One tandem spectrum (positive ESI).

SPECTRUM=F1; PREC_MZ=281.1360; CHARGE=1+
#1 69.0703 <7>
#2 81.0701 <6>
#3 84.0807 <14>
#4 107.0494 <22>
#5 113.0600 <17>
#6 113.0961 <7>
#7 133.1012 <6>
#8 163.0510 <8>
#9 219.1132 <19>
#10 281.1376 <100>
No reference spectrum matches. No confident formula. Small ions: 113.0600 C6H9O2+, 84.0807 C5H10N+, 81.0701 C6H9+, 69.0703 C5H9+. Possible markers: 84.0807 (lysine or pipecolate immonium). Elutes at 3.3 min.
